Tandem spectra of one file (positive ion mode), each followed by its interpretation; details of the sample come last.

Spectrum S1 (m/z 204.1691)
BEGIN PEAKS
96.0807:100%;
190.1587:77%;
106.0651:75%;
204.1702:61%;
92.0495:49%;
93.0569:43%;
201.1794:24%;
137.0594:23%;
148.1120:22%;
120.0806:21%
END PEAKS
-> No formula scored well. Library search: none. Eluted at 480 s.

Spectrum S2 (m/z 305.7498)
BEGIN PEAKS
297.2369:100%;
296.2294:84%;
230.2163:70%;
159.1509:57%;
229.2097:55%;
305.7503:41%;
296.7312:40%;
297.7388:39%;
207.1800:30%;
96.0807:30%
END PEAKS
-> Fragments with one fitting formula: 96.0807 C6H10N+. No formula scored well. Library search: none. Eluted at 480 s.

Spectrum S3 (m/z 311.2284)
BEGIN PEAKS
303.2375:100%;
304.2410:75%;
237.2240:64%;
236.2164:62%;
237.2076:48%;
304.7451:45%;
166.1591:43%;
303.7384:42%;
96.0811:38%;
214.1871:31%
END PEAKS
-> Fragments with one fitting formula: 166.1591 C11H20N+, 96.0811 C6H10N+. No formula scored well. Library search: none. Eluted at 492 s.

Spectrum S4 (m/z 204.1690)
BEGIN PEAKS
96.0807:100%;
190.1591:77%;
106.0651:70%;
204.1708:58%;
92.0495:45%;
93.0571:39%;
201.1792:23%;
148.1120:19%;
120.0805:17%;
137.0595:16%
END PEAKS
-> No formula scored well. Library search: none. Eluted at 482 s.

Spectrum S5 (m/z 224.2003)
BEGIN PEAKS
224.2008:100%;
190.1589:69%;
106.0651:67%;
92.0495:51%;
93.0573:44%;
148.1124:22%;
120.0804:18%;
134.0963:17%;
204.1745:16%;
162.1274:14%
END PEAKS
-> Ranked ion formulas (unconfirmed): C14H26NO+ (score 0.57, explains 72%). If right, neutral C14H25NO, [M+H]+. Under C14H26NO+: fragment formulas: 190.1589 C13H20N+, 162.1274 C11H16N+, 120.0804 C8H10N+, 106.0651 C7H8N+, 92.0495 C6H6N+. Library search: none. Eluted at 476 s.

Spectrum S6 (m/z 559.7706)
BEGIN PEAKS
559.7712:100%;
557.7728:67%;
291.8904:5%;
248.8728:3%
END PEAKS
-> Reads as inorganic or metal-containing ion. Eluted at 480 s.

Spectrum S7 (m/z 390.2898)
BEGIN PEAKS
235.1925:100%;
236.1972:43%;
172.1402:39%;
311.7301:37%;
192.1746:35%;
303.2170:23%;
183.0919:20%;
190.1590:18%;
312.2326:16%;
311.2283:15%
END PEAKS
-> No formula scored well. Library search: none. Eluted at 478 s.

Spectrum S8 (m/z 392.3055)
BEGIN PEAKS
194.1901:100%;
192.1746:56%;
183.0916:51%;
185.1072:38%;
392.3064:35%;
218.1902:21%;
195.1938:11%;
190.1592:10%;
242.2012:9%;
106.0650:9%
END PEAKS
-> Fragments with one fitting formula: 106.0650 C7H8N+. Ranked ion formulas (unconfirmed): C26H38N3+ (score 0.22, explains 80%). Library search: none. Eluted at 490 s.

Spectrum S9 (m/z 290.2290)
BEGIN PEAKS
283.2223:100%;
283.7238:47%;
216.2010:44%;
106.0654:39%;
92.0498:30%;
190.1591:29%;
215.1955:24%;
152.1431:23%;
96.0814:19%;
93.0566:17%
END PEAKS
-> Mass differences fit C2H5NO2 to 215.1955. No formula scored well. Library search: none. Eluted at 473 s.

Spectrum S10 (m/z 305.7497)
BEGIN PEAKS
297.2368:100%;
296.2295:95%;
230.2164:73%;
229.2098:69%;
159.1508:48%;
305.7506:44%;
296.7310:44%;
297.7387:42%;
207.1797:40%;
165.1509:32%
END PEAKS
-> No formula scored well. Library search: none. Eluted at 481 s.

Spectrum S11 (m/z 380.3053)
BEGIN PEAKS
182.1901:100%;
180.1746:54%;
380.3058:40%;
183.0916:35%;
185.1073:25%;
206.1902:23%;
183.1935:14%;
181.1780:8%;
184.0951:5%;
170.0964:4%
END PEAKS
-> Ranked ion formulas (unconfirmed): C25H38N3+ (score 0.62, explains 76%). Under C25H38N3+: main product ions: 206.1902 C14H24N+, 185.1073 C12H13N2+, 183.0916 C12H11N2+, 182.1901 C12H24N+, 180.1746 C12H22N+, 170.0964 C12H12N+. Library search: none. Eluted at 485 s.

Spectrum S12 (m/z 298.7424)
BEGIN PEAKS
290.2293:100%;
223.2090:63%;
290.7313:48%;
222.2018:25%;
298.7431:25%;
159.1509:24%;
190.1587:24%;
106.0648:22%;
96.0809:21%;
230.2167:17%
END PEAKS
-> Fragments with one fitting formula: 96.0809 C6H10N+. No formula scored well. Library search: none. Eluted at 485 s.

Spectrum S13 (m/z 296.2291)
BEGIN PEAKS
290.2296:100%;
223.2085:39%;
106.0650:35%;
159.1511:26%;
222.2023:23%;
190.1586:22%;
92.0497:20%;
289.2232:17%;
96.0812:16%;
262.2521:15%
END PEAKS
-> Fragments with one fitting formula: 96.0812 C6H10N+, 92.0497 C6H6N+. No formula scored well. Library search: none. Eluted at 482 s.

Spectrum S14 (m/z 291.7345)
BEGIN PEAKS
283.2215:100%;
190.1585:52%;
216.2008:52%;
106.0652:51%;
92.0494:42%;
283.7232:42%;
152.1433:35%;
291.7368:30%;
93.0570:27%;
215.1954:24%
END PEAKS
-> No formula scored well. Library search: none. Eluted at 489 s.

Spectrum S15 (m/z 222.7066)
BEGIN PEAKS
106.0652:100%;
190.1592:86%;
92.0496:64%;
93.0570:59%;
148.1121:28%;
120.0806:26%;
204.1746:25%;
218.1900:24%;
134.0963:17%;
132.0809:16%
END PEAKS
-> No formula scored well. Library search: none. Eluted at 477 s.

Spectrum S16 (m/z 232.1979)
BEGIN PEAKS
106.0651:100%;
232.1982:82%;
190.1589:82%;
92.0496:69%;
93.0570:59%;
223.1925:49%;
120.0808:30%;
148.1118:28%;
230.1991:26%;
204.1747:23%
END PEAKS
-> No formula scored well. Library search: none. Eluted at 480 s.

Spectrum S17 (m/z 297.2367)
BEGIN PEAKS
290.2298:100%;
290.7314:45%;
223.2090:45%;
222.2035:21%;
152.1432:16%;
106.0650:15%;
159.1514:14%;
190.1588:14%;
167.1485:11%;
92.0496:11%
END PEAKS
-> Mass differences fit C2H5NO2 to 222.2035. Fragments with one fitting formula: 152.1432 C10H18N+, 92.0496 C6H6N+. No formula scored well. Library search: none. Eluted at 488 s.

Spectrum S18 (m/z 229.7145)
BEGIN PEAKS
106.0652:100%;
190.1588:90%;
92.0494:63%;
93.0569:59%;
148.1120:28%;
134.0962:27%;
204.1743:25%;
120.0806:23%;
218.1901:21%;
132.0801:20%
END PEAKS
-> No formula scored well. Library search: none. Eluted at 485 s.

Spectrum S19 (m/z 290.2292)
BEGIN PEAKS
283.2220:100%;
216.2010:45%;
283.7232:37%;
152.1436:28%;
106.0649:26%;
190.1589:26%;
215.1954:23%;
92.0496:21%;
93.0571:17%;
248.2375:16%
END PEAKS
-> No formula scored well. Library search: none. Eluted at 472 s.

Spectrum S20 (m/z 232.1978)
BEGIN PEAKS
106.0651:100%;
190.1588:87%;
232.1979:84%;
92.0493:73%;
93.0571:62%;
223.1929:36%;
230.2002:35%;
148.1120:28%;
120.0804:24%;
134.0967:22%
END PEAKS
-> No formula scored well. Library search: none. Eluted at 482 s.

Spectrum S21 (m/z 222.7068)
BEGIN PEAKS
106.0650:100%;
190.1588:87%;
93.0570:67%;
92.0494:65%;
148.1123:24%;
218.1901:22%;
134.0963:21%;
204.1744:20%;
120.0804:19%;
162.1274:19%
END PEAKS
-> No formula scored well. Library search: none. Eluted at 480 s.

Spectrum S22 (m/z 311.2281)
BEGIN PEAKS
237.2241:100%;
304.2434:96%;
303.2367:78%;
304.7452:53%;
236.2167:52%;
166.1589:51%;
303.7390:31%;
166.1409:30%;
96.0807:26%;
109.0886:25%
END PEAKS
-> Fragments with one fitting formula: 166.1589 C11H20N+, 96.0807 C6H10N+. No formula scored well. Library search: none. Eluted at 494 s.

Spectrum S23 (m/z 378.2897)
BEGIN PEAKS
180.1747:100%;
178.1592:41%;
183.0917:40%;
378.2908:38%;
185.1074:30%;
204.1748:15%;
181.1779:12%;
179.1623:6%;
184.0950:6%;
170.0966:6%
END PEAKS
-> Fragments with one fitting formula: 170.0966 C12H12N+. Ranked ion formulas (unconfirmed): C25H36N3+ (score 0.25, explains 78%). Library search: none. Eluted at 473 s.

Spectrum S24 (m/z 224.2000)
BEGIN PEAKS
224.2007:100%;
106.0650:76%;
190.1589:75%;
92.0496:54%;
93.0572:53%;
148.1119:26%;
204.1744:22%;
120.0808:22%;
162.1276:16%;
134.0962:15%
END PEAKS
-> Ranked ion formulas (unconfirmed): C14H26NO+ (score 0.50, explains 69%). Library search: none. Eluted at 475 s.

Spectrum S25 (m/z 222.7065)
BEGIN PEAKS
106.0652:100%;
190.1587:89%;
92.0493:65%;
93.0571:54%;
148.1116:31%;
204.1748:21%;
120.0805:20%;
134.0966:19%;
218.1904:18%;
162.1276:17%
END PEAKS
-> No formula scored well. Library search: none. Eluted at 478 s.

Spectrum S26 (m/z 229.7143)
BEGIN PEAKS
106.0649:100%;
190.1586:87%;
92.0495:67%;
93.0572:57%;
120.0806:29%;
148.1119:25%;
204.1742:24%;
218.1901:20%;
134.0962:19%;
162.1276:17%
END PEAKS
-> No formula scored well. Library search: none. Eluted at 483 s.

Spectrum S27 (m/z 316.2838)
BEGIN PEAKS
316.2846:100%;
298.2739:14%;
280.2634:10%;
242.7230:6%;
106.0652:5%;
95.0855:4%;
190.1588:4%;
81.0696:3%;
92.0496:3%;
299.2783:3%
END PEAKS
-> Ion formula probably C18H38NO3+. Eluted at 495 s.
Structure candidates for C18H37NO3 [M+H]+, most likely first: Prosopine, CC(O)CCCCCCCCCCC1CCC(O)C(CO)N1: 0.13; 2-(hydroxymethyl)-5-tridecylpyrrolidine-3,4-diol, CCCCCCCCCCCCCC1NC(CO)C(O)C1O: 0.03; other: 0.84
Fragment ions: 316.2846 precursor; 298.2739 C18H36NO2+; 280.2634 C18H34NO+; 106.0652 C7H8N+; 95.0855 C7H11+; 92.0496 C6H6N+; 81.0696 C6H9+

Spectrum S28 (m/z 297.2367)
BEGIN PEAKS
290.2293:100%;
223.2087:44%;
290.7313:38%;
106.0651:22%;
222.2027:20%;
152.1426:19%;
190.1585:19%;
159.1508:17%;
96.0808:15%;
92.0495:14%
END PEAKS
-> Fragments with one fitting formula: 96.0808 C6H10N+, 92.0495 C6H6N+. No formula scored well. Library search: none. Eluted at 487 s.

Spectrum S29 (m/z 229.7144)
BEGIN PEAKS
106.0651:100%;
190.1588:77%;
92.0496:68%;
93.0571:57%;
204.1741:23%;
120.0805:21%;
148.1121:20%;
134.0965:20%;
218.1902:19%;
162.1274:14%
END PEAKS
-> No formula scored well. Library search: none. Eluted at 488 s.

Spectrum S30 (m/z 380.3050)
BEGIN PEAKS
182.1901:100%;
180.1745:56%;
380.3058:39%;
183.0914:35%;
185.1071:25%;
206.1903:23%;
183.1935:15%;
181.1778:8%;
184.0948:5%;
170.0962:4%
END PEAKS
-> Ranked ion formulas (unconfirmed): C25H38N3+ (score 0.51, explains 76%). Under C25H38N3+: main product ions: 206.1903 C14H24N+, 185.1071 C12H13N2+, 183.0914 C12H11N2+, 182.1901 C12H24N+, 180.1745 C12H22N+, 170.0962 C12H12N+. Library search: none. Eluted at 481 s.

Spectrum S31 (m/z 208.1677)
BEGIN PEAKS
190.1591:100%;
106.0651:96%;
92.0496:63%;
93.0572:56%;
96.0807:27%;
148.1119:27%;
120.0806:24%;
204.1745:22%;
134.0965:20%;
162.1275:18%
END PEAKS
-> C13H22NO+; most likely C13H21NO as [M+H]+. No structure assigned. Eluted at 475 s.
Fragment ions: 190.1591 C13H20N+; 162.1275 C11H16N+; 148.1119 C10H14N+; 134.0965 C9H12N+; 120.0806 C8H10N+; 106.0651 C7H8N+; 96.0807 C6H10N+; 92.0496 C6H6N+

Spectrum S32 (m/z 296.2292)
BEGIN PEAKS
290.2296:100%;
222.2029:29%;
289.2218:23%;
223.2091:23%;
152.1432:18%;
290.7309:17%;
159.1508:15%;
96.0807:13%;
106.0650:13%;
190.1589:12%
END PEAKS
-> Fragments with one fitting formula: 96.0807 C6H10N+. No formula scored well. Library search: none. Eluted at 476 s.

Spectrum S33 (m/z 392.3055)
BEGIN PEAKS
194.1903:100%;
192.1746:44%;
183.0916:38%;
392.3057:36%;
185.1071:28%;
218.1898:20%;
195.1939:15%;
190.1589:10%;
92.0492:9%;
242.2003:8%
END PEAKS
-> Ranked ion formulas (unconfirmed): C26H38N3+ (score 0.55, explains 77%). Under C26H38N3+: peaks explained: 218.1898 C15H24N+, 194.1903 C13H24N+, 192.1746 C13H22N+, 190.1589 C13H20N+, 185.1071 C12H13N2+, 183.0916 C12H11N2+, 92.0492 C6H6N+. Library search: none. Eluted at 494 s.

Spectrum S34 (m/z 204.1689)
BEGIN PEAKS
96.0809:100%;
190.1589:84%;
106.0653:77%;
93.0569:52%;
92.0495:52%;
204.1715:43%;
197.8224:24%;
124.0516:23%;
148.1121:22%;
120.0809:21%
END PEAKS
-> No formula scored well. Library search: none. Eluted at 474 s.

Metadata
Organism or sample type: Xestospongia (sponge)
Study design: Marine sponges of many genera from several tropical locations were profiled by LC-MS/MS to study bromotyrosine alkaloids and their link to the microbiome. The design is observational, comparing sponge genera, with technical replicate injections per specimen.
Setting: Solomon Islands
Method: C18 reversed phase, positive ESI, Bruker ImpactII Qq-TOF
Extract: dichloromethane-methanol (1:1)
Material: frozen sponge tissue
Study: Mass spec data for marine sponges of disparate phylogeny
